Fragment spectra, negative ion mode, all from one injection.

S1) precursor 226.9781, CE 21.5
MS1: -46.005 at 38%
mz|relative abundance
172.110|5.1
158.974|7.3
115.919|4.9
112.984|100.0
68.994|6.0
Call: Likely inorganic or metal-containing ion. This scan alone may not settle the call. (p = 0.78). Retention time: 20.9 min.

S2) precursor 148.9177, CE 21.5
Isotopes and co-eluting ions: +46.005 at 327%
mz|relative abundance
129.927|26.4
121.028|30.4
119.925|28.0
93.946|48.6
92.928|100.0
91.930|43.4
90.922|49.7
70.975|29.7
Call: Likely inorganic or metal-containing ion. (p = 0.80). Retention time: 20.9 min.

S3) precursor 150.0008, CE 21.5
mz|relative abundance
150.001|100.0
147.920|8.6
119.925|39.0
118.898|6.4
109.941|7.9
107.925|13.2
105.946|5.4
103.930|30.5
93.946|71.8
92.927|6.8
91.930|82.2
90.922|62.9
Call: Likely inorganic or metal-containing ion. (p = 0.80) The spectrum may be mixed. Retention time: 21.0 min.

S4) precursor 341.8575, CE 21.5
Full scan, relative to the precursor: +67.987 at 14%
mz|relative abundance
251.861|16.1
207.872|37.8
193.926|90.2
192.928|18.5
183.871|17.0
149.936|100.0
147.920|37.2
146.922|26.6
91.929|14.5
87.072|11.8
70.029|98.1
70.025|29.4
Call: Likely inorganic or metal-containing ion. (p = 0.80). Retention time: 21.0 min.

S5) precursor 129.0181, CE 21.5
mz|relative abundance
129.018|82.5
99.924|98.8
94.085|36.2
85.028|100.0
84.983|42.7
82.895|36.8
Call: Likely inorganic or metal-containing ion. This scan alone may not settle the call. (p = 0.78) The spectrum may be mixed. Retention time: 21.0 min.

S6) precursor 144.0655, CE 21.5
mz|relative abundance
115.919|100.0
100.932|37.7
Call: Likely inorganic or metal-containing ion. (p = 0.80). Retention time: 21.0 min.

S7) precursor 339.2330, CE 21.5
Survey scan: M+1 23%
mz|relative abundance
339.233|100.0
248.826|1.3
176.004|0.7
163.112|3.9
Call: Ion formula probably C23H31O2-. Retention time: 21.0 min.

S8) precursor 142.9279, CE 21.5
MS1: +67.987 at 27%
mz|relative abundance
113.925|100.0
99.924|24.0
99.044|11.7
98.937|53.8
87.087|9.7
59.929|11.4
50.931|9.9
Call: Likely inorganic or metal-containing ion. (p = 0.80). Retention time: 21.0 min.

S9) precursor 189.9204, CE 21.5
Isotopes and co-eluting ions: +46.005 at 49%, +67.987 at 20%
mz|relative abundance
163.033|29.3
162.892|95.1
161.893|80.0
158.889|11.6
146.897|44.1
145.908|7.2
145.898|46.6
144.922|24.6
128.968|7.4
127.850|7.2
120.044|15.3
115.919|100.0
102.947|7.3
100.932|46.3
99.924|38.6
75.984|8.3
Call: Likely inorganic or metal-containing ion. (p = 0.80). Retention time: 21.0 min.

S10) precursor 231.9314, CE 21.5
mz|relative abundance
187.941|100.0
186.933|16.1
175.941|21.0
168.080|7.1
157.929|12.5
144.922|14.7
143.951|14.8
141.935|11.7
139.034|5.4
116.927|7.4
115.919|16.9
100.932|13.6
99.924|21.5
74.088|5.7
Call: Likely inorganic or metal-containing ion. (p = 0.80) The spectrum may be mixed. Retention time: 21.0 min.

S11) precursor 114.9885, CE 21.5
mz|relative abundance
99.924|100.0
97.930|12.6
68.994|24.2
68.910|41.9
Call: Likely inorganic or metal-containing ion. (p = 0.80) The spectrum may be mixed. Retention time: 21.0 min.

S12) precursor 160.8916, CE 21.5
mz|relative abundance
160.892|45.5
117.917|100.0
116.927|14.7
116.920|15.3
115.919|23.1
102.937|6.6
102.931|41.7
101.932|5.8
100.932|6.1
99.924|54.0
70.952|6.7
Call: Likely inorganic or metal-containing ion. (p = 0.80) The spectrum may be mixed. Retention time: 21.0 min.

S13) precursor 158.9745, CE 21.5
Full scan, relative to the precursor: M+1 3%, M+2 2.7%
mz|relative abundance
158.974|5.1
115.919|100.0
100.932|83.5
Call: Likely inorganic or metal-containing ion. (p = 0.80). Retention time: 21.0 min.

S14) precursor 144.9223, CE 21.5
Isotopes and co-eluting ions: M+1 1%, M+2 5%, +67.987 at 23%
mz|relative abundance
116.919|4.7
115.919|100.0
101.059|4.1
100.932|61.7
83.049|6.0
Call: Likely inorganic or metal-containing ion. (p = 0.80). Retention time: 21.0 min.

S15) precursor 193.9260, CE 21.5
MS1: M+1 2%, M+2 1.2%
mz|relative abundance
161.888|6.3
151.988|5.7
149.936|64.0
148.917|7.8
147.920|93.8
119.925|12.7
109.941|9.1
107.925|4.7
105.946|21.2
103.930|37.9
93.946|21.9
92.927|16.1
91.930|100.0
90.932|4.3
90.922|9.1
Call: Likely inorganic or metal-containing ion. (p = 0.80). Retention time: 21.0 min.

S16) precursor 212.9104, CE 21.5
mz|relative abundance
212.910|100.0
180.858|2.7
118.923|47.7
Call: Likely inorganic or metal-containing ion. (p = 0.80). Retention time: 21.0 min.

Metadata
Organism: Solanum lycopersicum
Mass spectrometer: Thermo Q Exactive Plus Orbitrap
Sample metadata: material: roots; treatment: control (no waterlogging); extract: isopropanol/chloroform/methanol lipid extraction; method: C30 reversed phase, negative mode; strain: Moneymaker; chromatography: Reversed phase; Thermo Accucore C30 (150 x 2.1mm,2.6um)
Title: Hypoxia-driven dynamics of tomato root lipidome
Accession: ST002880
